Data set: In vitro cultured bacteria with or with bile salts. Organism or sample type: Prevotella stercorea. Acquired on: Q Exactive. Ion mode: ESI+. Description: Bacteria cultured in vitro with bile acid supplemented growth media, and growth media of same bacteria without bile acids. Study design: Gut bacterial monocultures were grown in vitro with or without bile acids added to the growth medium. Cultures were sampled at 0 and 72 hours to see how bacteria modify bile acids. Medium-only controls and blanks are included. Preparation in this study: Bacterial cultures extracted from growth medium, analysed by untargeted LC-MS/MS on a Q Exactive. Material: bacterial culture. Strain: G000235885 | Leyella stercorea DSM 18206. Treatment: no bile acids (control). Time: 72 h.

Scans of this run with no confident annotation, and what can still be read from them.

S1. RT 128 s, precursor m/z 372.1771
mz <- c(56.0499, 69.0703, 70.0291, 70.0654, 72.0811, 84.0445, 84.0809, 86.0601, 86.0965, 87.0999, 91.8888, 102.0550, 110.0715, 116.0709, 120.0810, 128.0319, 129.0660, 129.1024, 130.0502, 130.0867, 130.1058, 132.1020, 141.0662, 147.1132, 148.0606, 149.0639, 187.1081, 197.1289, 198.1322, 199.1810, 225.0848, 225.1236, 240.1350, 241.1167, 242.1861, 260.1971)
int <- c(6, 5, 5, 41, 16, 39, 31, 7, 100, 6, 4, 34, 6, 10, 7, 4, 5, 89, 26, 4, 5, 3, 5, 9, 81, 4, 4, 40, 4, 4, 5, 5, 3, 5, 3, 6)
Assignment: Ion C16H26N3O7+, likely [M+H]+ of C16H25N3O7; structure open.
Chance of each structure: CC(C)CC(NC(=O)C1CCC(=O)N1)C(=O)NC(CCC(=O)O)C(=O)O as [M+H]+ (in silico) (15%); Glu-Leu-Glu, CC(C)CC(NC(=O)C(N)CCC(=O)O)C(=O)NC(CCC(=O)O)C(=O)O as [M+H-H2O]+ (10%); not listed (75%)

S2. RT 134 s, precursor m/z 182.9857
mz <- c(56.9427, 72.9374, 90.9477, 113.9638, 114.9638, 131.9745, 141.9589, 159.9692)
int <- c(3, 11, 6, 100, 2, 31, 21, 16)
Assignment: Likely inorganic or metal-containing ion.

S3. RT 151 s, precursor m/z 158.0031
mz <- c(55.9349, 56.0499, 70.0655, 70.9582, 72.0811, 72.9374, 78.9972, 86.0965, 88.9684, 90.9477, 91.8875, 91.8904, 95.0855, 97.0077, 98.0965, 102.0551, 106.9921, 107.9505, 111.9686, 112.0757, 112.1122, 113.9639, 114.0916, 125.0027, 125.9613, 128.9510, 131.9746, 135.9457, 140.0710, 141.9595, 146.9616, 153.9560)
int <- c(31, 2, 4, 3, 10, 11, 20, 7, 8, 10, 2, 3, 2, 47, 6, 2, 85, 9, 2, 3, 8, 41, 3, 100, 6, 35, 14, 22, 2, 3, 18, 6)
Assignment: Formula: undetermined. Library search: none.

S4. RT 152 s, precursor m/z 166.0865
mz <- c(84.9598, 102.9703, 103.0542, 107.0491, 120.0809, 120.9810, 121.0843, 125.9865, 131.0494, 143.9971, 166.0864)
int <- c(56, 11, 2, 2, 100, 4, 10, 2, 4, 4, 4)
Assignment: Mass differences fit CH2O2 to 120.0809. Tentatively Phenylalanine, NC(Cc1ccccc1)C(=O)O (C9H11NO2, [M+H]+).
Chance of each structure for C9H11NO2 [M+H]+: Phenylalanine, NC(Cc1ccccc1)C(=O)O (50%); not listed (50%)

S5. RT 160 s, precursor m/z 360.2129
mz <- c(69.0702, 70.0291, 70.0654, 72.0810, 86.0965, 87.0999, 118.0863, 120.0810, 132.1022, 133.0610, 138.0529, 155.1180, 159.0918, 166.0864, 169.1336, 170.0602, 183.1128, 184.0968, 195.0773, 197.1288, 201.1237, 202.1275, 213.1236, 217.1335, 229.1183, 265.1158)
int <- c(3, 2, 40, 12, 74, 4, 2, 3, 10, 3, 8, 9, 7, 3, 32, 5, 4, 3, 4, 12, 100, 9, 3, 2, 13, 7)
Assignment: [M+H]+ of C16H29N3O6; a weak lead is Asp-Ile-Ile, CCC(C)C(NC(=O)C(NC(=O)C(N)CC(=O)O)C(C)CC)C(=O)O or something close to it.

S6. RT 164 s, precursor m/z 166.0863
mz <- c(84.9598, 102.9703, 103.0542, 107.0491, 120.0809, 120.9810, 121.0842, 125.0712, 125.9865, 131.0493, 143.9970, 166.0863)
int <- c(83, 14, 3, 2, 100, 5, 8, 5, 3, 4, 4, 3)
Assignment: Mass differences fit CH2O2 to 120.0809. Tentatively Phenylalanine, NC(Cc1ccccc1)C(=O)O (C9H11NO2, [M+H]+).
Chance of each structure for C9H11NO2 [M+H]+: Phenylalanine, NC(Cc1ccccc1)C(=O)O (50%); not listed (50%)

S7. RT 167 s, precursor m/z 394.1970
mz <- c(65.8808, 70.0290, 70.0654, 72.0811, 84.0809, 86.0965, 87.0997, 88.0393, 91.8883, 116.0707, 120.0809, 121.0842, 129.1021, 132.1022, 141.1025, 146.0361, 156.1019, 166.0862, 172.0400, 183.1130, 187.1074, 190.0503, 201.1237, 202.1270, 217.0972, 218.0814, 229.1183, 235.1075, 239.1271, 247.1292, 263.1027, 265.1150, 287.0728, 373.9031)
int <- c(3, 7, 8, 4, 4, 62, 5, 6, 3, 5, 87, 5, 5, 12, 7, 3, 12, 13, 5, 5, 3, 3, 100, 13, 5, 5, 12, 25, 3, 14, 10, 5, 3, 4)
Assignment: Ion C19H28N3O6+, likely [M+H]+ of C19H27N3O6; structure open. Class: Polypeptides.
Chance of each structure for C19H27N3O6 [M+H]+: Phe-Asp-Ile, CCC(C)C(NC(=O)C(CC(=O)O)NC(=O)C(N)Cc1ccccc1)C(=O)O (19%); Phe-Asp-Leu, CC(C)CC(NC(=O)C(CC(=O)O)NC(=O)C(N)Cc1ccccc1)C(=O)O (13%); not listed (68%)

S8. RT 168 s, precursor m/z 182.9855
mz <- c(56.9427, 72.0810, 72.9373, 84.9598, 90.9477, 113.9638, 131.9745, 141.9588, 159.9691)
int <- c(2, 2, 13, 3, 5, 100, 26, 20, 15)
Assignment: Likely inorganic or metal-containing ion.

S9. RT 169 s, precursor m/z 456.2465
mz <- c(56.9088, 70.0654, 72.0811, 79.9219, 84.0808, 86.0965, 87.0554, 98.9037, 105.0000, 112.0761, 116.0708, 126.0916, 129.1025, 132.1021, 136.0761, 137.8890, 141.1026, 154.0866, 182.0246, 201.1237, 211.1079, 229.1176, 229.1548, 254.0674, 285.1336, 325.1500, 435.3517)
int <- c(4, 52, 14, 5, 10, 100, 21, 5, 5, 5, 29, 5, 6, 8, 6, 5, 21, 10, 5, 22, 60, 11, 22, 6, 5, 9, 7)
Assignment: Best ion formula, uncertain: C20H34N5O7+. This scan alone may not settle the call.

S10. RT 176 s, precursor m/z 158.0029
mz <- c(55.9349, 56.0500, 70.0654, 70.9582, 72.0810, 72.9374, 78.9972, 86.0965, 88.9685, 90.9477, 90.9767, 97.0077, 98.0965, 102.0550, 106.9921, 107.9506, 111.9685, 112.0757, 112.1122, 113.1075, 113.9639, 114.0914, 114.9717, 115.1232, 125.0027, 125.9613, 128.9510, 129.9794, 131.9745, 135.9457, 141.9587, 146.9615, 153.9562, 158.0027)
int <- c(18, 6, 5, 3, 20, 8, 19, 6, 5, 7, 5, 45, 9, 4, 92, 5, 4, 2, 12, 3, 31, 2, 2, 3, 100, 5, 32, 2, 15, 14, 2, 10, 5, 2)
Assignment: Formula: undetermined. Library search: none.

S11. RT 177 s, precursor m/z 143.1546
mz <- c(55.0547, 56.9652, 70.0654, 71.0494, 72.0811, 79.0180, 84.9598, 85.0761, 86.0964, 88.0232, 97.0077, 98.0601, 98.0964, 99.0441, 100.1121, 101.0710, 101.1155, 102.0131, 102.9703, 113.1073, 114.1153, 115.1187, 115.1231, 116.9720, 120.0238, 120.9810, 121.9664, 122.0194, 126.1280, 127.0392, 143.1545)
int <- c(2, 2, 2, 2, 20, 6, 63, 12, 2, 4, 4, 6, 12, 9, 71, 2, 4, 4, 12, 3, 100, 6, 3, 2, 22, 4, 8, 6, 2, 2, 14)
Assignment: Mass differences fit C2H7N to 98.0964. Ion C8H19N2+, likely [M+H]+ of C8H18N2; structure open.

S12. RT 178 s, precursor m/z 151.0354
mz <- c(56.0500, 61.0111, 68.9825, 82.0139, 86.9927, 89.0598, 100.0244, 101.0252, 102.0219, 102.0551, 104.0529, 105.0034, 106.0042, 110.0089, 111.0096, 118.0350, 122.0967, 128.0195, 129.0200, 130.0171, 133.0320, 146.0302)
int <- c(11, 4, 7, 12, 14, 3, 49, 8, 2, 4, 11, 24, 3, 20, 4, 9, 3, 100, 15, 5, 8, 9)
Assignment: Probably not a sample metabolite as such: magnesium adduct ion, MgC5H7N2O2+.

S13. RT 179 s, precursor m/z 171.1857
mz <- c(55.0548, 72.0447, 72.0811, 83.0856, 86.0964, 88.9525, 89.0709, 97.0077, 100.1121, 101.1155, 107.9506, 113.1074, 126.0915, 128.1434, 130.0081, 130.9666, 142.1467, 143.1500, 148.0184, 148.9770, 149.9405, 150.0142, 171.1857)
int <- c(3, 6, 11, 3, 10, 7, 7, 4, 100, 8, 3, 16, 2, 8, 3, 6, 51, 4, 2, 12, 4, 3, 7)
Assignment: Ion C10H23N2+, likely [M+H]+ of C10H22N2; structure open.
Chance of each structure for C10H22N2 [M+H]+: N,N,N',N'-tetraethylethene-1,2-diamine, CCN(C=CN(CC)CC)CC (17%); not listed (83%)

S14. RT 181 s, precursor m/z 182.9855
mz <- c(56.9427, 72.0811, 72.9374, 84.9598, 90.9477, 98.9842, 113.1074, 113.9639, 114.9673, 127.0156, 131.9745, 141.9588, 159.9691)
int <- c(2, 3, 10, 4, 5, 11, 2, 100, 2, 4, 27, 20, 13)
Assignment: Likely inorganic or metal-containing ion.

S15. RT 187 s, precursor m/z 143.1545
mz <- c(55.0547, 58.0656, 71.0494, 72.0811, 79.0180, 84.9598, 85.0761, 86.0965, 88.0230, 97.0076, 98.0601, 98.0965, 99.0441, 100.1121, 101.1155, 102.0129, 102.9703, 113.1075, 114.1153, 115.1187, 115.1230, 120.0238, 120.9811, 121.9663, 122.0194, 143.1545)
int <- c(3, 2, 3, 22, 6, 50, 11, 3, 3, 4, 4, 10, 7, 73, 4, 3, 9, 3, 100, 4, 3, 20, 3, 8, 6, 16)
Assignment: Mass differences fit C2H7N to 98.0965. Ion C8H19N2+, likely [M+H]+ of C8H18N2; structure open.

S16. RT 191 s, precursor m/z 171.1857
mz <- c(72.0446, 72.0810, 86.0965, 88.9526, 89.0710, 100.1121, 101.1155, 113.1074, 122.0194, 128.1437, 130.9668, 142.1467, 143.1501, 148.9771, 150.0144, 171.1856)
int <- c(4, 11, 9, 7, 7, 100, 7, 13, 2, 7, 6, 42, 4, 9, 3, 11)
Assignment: Ion C10H23N2+, likely [M+H]+ of C10H22N2; structure open.
Chance of each structure for C10H22N2 [M+H]+: N,N,N',N'-tetraethylethene-1,2-diamine, CCN(C=CN(CC)CC)CC (17%); not listed (83%)
